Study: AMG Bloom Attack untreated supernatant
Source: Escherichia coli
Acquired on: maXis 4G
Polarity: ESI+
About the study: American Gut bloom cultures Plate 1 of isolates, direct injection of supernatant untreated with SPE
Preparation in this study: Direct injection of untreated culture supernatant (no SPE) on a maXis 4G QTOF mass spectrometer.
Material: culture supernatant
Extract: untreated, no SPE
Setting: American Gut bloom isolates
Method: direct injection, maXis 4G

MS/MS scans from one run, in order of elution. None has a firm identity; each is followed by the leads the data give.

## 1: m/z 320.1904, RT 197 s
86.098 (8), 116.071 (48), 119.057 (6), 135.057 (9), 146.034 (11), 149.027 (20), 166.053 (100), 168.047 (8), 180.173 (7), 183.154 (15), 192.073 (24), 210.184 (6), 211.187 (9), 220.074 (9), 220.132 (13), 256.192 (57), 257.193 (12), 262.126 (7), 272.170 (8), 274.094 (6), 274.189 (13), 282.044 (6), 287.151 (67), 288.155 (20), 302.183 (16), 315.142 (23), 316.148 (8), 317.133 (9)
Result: Ion C15H30NO4S+, likely [M+H]+ of C15H29NO4S; structure open.

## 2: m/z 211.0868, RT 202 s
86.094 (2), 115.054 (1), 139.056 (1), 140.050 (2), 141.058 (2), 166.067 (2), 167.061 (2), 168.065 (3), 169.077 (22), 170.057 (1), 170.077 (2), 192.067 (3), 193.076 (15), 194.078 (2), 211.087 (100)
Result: Ion C13H11N2O+, likely [M+H]+ of C13H10N2O; structure open. A better scan would help confirm this.
Structure candidates for C13H10N2O [M+H]+, most likely first: 1-acetyl beta carboline, CC(=O)c1nccc2c1[nH]c1ccccc12, p=0.38; none of these, p=0.62
Assigned peaks: 211.087 C13H11N2O+ precursor; 193.076 C13H9N2+ (H2O lost); 169.077 C11H9N2+ (C2H2O lost); 140.050 C10H6N+ (C3H5NO lost); 115.054 C9H7+ (C4H4N2O lost)

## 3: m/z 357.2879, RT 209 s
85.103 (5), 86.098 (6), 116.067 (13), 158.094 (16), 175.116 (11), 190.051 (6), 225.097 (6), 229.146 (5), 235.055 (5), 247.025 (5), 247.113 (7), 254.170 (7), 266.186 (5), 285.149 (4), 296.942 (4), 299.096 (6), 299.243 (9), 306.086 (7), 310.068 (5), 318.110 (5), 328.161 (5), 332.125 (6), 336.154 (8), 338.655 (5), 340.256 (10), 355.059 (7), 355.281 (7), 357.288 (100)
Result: Tentative composition C18H37N4O3+. A better scan would help confirm this.

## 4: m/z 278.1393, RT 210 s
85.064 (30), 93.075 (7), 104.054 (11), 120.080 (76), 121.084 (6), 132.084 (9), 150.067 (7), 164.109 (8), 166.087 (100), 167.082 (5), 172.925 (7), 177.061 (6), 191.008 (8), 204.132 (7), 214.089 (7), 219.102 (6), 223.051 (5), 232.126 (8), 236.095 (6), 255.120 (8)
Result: Ion C15H20NO4+, likely [M+H]+ of C15H19NO4; structure open. A better scan would help confirm this.
Assigned peaks: 219.102 C13H15O3+ (C2H5NO lost); 166.087 C9H12NO2+; 120.080 C8H10N+; 85.064 C5H9O+

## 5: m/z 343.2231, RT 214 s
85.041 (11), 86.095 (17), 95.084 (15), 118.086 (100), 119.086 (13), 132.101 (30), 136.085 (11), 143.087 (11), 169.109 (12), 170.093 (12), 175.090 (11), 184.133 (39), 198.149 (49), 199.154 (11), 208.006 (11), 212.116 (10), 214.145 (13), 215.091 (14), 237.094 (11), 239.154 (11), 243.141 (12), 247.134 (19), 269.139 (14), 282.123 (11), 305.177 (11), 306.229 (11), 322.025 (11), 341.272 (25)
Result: Tentative composition C17H31N2O5+.
Assigned peaks: 239.154 C16H19N2+; 215.091 C10H15O5+; 212.116 C10H16N2O3+•; 198.149 C11H20NO2+; 184.133 C10H18NO2+; 132.101 C6H14NO2+; 119.086 C9H11+; 118.086 C5H12NO2+; 86.095 C5H12N+

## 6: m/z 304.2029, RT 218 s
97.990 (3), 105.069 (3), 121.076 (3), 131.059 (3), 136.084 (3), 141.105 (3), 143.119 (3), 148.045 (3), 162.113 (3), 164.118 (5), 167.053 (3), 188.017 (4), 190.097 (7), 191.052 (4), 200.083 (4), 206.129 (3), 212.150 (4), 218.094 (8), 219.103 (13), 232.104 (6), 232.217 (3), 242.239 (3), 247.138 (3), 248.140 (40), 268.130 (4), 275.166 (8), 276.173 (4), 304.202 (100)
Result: Tentative composition C17H26N3O2+.
Assigned peaks: 304.202 C17H26N3O2+ precursor; 248.140 C13H18N3O2+ (C4H8 lost); 206.129 C11H16N3O+ (C6H10O lost); 190.097 C10H12N3O+; 164.118 C9H14N3+; 121.076 C7H9N2+

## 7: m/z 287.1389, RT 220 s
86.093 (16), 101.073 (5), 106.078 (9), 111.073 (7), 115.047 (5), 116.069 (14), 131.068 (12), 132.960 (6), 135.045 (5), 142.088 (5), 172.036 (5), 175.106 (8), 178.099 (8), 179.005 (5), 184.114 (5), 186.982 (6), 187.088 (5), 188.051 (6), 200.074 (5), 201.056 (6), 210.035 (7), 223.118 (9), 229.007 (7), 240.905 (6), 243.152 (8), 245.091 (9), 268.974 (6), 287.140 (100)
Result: Tentative composition C16H19N2O3+. A better scan would help confirm this.

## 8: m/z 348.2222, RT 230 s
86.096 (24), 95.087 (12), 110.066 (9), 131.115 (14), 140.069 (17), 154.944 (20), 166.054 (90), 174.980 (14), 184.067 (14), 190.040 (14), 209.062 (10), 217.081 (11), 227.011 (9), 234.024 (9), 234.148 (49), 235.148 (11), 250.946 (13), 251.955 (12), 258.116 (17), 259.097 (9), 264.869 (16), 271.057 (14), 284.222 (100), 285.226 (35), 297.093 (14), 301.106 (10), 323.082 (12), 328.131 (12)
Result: Small ions: 86.096 C5H12N+. No confident formula. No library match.

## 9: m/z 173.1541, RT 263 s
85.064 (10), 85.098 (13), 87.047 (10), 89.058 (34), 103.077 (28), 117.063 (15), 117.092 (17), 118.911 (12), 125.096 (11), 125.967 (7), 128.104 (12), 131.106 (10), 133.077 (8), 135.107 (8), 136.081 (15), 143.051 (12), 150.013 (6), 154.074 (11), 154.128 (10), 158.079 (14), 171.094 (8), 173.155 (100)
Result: Ion C10H21O2+, likely [M+H]+ of C10H20O2; structure open. Some main peaks are unassigned, so the spectrum may be mixed.

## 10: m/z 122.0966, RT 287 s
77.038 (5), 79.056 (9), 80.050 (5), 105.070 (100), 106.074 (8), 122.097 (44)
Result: Ion formula C8H12N+; adduct and structure open. A better scan would help confirm this.
Assigned peaks: 122.097 C8H12N+ precursor; 105.070 C8H9+ (NH3 lost); 80.050 C5H6N+ (C3H6 lost); 77.038 C6H5+ (C2H7N lost)

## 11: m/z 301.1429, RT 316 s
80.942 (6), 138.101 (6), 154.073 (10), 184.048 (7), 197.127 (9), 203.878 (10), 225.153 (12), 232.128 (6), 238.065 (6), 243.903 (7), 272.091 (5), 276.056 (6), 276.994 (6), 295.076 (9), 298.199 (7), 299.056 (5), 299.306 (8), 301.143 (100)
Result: Tentative composition C16H22NaO4+. A better scan would help confirm this.

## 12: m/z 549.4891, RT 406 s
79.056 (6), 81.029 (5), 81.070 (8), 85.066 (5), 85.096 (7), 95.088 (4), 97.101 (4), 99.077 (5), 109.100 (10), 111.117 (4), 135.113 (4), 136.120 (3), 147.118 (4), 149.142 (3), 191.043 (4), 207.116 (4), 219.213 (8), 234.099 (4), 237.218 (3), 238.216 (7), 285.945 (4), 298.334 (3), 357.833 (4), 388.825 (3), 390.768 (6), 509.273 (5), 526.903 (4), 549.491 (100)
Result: Tentative composition C35H65O4+. A better scan would help confirm this.

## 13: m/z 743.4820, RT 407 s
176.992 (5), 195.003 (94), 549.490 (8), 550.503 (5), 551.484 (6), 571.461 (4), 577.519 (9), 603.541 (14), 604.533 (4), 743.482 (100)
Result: Ion C38H73NaO10P+, likely [M+Na]+ of C38H73O10P; structure open.
Assigned peaks: 743.482 C38H73NaO10P+ precursor; 195.003 C3H9NaO6P+; 176.992 C3H7NaO5P+

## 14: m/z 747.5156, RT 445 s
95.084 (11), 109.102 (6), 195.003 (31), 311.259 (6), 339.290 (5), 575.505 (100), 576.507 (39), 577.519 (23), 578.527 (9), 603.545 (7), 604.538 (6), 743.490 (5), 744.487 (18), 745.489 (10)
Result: Tentative composition C40H76O10P+.
Assigned peaks: 577.519 C37H69O4+; 575.505 C37H67O4+; 339.290 C21H39O3+; 311.259 C19H35O3+; 109.102 C8H13+

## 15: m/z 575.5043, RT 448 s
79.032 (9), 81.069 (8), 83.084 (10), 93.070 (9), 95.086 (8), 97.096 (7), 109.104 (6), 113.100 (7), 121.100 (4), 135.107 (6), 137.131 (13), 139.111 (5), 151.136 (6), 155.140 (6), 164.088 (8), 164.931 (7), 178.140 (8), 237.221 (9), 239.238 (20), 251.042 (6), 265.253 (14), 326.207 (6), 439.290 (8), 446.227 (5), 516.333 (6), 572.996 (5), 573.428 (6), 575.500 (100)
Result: Small ions: 95.086 C7H11+, 93.070 C7H9+, 81.069 C6H9+. No confident formula. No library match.
